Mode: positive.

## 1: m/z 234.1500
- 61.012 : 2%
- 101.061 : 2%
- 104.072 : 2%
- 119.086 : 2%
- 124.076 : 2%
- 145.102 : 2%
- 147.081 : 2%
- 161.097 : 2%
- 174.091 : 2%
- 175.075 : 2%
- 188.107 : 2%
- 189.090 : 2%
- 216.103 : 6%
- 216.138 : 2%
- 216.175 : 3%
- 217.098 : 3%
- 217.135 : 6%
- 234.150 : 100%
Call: Tentative composition C14H20NO2+. RT 227 s.

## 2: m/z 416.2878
- 70.066 : 11%
- 72.082 : 8%
- 84.082 : 6%
- 86.098 : 23%
- 87.045 : 9% (C4H7O2+)
- 89.061 : 100% (C4H9O2+)
- 95.050 : 6% (C6H7O+)
- 111.045 : 6% (C6H7O2+)
- 117.056 : 7% (C5H9O3+)
- 133.087 : 74%
- 177.113 : 23% (C8H17O4+)
- 187.110 : 6%
- 239.150 : 7% (C10H23O6+ loss of C8H19NO3)
- 371.229 : 49% (C16H35O9+ loss of C2H7N)
- 372.232 : 7%
- 381.119 : 9%
- 398.133 : 6%
- 399.115 : 6%
Call: Tentative composition C18H42NO9+. Estimated probability 0.84. RT 225 s.

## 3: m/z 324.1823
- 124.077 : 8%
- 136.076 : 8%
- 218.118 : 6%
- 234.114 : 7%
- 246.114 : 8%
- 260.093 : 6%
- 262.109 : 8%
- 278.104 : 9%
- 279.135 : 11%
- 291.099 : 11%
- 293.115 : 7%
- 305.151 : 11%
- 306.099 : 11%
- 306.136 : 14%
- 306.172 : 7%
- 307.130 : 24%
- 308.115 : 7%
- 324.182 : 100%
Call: Tentative composition C17H26NO5+. This ion alone may not settle the call. RT 220 s.

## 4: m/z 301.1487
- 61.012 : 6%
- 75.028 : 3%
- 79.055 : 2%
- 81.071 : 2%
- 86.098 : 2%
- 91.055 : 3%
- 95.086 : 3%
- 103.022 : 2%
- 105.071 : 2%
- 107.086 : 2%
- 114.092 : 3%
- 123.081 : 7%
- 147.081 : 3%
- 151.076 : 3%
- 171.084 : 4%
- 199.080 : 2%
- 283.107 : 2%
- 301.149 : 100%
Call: Small ions: 114.092 C6H12NO+, 107.086 C8H11+, 105.071 C8H9+, 95.086 C7H11+, 91.055 C7H7+, 86.098 C5H12N+, 81.071 C6H9+, 79.055 C6H7+. Commonly read as 91.055 (benzyl or tropylium), 86.098 (leucine or isoleucine immonium), though other structures fit. RT 227 s.

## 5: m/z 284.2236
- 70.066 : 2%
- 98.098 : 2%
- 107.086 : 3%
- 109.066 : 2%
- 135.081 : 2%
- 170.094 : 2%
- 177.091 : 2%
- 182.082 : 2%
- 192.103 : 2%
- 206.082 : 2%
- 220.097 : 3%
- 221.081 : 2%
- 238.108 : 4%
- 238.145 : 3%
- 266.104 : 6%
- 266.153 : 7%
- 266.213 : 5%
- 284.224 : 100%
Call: Neutral losses: H2O to 266.213. Small ions: 109.066 C7H9O+, 107.086 C8H11+, 98.098 C6H12N+, 70.066 C4H8N+. Commonly read as 70.066 (proline immonium), though other structures fit. RT 223 s.

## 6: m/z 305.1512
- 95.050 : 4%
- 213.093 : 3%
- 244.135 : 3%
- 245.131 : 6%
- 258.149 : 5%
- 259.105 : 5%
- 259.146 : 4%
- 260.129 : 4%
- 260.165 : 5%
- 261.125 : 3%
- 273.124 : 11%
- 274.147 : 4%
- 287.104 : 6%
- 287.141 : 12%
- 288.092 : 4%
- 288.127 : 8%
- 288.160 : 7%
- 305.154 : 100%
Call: Neutral losses: H2O to 287.141, CH4O to 273.124, CH3NO to 260.129, C2H4O2 to 245.131. Small ions: 95.050 C6H7O+. RT 223 s.

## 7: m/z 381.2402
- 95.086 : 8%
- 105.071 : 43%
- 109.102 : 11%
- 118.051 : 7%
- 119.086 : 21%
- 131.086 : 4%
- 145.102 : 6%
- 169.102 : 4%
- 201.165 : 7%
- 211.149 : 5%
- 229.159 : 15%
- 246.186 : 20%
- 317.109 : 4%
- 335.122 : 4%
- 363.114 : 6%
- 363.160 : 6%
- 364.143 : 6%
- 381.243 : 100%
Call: Tentative formulas, best first: C20H33N2O5+ 0.35. Small ions: 169.102 C13H13+, 145.102 C11H13+, 131.086 C10H11+, 119.086 C9H11+, 118.051 C4H8NO3+, 109.102 C8H13+, 105.071 C8H9+, 95.086 C7H11+. RT 226 s.

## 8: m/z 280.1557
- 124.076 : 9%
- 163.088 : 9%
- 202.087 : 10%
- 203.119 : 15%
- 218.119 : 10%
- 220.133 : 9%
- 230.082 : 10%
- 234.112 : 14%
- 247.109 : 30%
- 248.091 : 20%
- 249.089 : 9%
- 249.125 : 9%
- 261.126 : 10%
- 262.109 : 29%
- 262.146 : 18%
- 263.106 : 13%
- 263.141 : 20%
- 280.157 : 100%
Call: Tentative composition C15H22NO4+. RT 225 s.

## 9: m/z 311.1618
- 74.025 : 13% (C2H4NO2+)
- 95.087 : 10% (C7H11+)
- 99.045 : 8% (C5H7O2+)
- 124.076 : 12% (C7H10NO+ loss of C8H13NO4)
- 154.050 : 11% (C7H8NO3+ loss of C8H15NO2)
- 161.096 : 10% (C11H13O+ loss of C4H10N2O4)
- 203.107 : 9% (C13H15O2+ loss of C2H8N2O3)
- 220.098 : 9% (C12H14NO3+ loss of C3H9NO2)
- 248.092 : 10% (C13H14NO4+ loss of C2H9NO)
- 248.129 : 18% (C14H18NO3+ loss of CH5NO2)
- 265.119 : 8% (C13H17N2O4+ loss of C2H6O)
- 266.103 : 14% (C13H16NO5+ loss of C2H7N)
- 266.140 : 29% (C14H20NO4+ loss of CH3NO)
- 293.114 : 20%
- 293.151 : 19% (C15H21N2O4+ loss of H2O)
- 294.099 : 26%
- 294.136 : 25% (C15H20NO5+ loss of NH3)
- 311.164 : 100% (C15H23N2O5+ precursor)
Call: Tentative composition C15H23N2O5+. Estimated probability 0.82. RT 224 s.

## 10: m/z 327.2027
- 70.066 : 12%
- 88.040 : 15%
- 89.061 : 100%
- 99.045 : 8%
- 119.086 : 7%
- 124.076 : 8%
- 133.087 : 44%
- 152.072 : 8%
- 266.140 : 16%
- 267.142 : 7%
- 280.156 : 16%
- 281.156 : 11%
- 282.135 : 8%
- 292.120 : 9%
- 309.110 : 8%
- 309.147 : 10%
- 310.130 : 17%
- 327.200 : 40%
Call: Small ions: 119.086 C9H11+, 99.045 C5H7O2+, 89.061 C4H9O2+, 88.040 C3H6NO2+, 70.066 C4H8N+. Commonly read as 89.061 (polyethylene glycol unit), though other structures fit. RT 221 s.

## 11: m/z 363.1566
- 70.066 : 8% (C4H8N+)
- 86.098 : 9% (C5H12N+)
- 111.045 : 5% (C6H7O2+)
- 121.066 : 5% (C8H9O+)
- 124.077 : 6% (C7H10NO+)
- 124.113 : 9% (C8H14N+)
- 173.097 : 5% (C12H13O+ loss of C6H10N2O5)
- 303.135 : 16% (C16H19N2O4+ loss of C2H4O2)
- 317.106 : 9%
- 317.147 : 10%
- 318.138 : 6%
- 331.130 : 33% (C17H19N2O5+ loss of CH4O)
- 332.188 : 38%
- 345.108 : 11%
- 345.146 : 22% (C18H21N2O5+ loss of H2O)
- 345.183 : 6%
- 346.134 : 13%
- 363.157 : 100% (C18H23N2O6+ precursor)
Call: Tentative composition C18H23N2O6+. This scan alone may not settle the call. Estimated probability 0.79. RT 227 s.

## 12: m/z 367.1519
- 83.050 : 16% (C5H7O+)
- 136.076 : 18% (C8H10NO+)
- 164.071 : 17% (C9H10NO2+)
- 229.087 : 16% (C14H13O3+ loss of C3H10N2O4)
- 260.129 : 14% (C15H18NO3+ loss of C2H5NO4)
- 275.094 : 15% (C15H15O5+ loss of C2H8N2O2)
- 303.131 : 14% (C13H21NO7+•)
- 304.120 : 23% (C16H18NO5+ loss of CH5NO2)
- 307.129 : 15%
- 317.114 : 14% (C16H17N2O5+ loss of CH6O2)
- 321.144 : 18%
- 322.131 : 18% (C16H20NO6+ loss of CH3NO)
- 331.128 : 14%
- 332.116 : 22% (C17H18NO6+ loss of H2O + NH3)
- 335.126 : 23% (C16H19N2O6+ loss of CH4O)
- 349.140 : 70% (C17H21N2O6+ loss of H2O)
- 350.124 : 35% (C17H20NO7+ loss of NH3)
- 367.151 : 100% (C17H23N2O7+ precursor)
Call: Tentative composition C17H23N2O7+. This scan alone may not settle the call. Estimated probability 0.77. RT 227 s.

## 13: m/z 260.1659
- 69.071 : 2% (C5H9+ loss of C11H13NO2)
- 70.066 : 1% (C4H8N+ loss of C12H14O2)
- 81.071 : 1% (C6H9+ loss of C10H13NO2)
- 84.046 : 1% (C4H6NO+ loss of C12H16O)
- 84.082 : 1% (C5H10N+ loss of C11H12O2)
- 86.097 : 4% (C5H12N+ loss of C11H10O2)
- 96.082 : 1% (C6H10N+ loss of C10H12O2)
- 114.092 : 5% (C6H12NO+ loss of C10H10O)
- 129.091 : 1% (C7H13O2+ loss of C9H9N)
- 132.102 : 1% (C6H14NO2+ loss of C10H8)
- 146.046 : 2%
- 146.118 : 3% (C7H16NO2+ loss of C9H6)
- 156.139 : 2% (C9H18NO+ loss of C7H4O)
- 159.081 : 1% (C11H11O+ loss of C5H11NO)
- 242.176 : 4%
- 243.115 : 7%
- 243.178 : 1%
- 260.166 : 100% (C16H22NO2+ precursor)
Call: Tentative composition C16H22NO2+. Estimated probability 0.84. RT 222 s.

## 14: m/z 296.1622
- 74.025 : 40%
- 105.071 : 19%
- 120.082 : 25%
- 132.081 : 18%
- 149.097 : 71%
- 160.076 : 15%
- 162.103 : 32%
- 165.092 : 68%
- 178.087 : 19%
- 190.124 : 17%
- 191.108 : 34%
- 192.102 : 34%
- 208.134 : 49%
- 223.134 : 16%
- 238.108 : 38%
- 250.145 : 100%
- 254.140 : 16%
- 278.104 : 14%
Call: Tentative formulas, best first: C14H22N3O4+ 0.46. Small ions: 162.103 C9H12N3+, 132.081 C9H10N+, 120.082 C8H10N+, 105.071 C8H9+, 74.025 C2H4NO2+. Commonly read as 120.082 (phenylalanine immonium), though other structures fit. RT 220 s.

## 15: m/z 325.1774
- 88.040 : 6% (C3H6NO2+)
- 124.077 : 5% (C7H10NO+)
- 173.097 : 5% (C12H13O+ loss of C4H12N2O4)
- 234.114 : 5% (C13H16NO3+ loss of C3H9NO2)
- 251.140 : 19% (C13H19N2O3+ loss of C3H6O2)
- 262.107 : 9% (C14H16NO4+ loss of C2H9NO)
- 264.124 : 5% (C14H18NO4+ loss of C2H7NO)
- 266.139 : 10% (C14H20NO4+ loss of C2H5NO)
- 266.164 : 13% (C14H22N2O3+•)
- 279.135 : 8% (C14H19N2O4+ loss of C2H6O)
- 280.120 : 7% (C14H18NO5+ loss of C2H7N)
- 280.156 : 12% (C15H22NO4+ loss of CH3NO)
- 290.103 : 5%
- 307.130 : 15%
- 308.115 : 11%
- 308.151 : 5% (C16H22NO5+ loss of NH3)
- 310.153 : 14% (C15H22N2O5+•)
- 325.178 : 100% (C16H25N2O5+ precursor)
Call: Tentative composition C16H25N2O5+. Estimated probability 0.69. RT 223 s.

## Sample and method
Source given for the study: environmental samples
Sample metadata: extract: PPL solid-phase extraction; method: laboratory 12; material: algae extract 45% in marine DOM
Data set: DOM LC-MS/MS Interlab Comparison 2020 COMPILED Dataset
